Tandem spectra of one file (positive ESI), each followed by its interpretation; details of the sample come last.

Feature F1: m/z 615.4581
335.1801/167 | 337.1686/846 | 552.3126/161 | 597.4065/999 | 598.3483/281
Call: Ion formula probably C36H64NaO6+. Eluted at 423 s.

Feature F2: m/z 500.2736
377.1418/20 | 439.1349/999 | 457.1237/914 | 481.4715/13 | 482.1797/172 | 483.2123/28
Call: Ion formula C23H44NNaO7P+; adduct and structure open. A better scan would help confirm this. Much of the strong signal is not assigned to this ion. Eluted at 425 s.

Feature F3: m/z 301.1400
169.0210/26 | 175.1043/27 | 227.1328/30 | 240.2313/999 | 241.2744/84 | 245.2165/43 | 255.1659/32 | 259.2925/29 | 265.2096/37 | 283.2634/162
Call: Ion formula C16H22NaO4+; adduct and structure open. Another ion of the same compound would help confirm this. Eluted at 425 s.

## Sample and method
Organism: Homo sapiens
Mass spectrometer: LTQ Velos ETD
Clinical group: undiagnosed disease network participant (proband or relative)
Method: LC-MS/MS lipidomics positive mode
Material: blood plasma
Dataset: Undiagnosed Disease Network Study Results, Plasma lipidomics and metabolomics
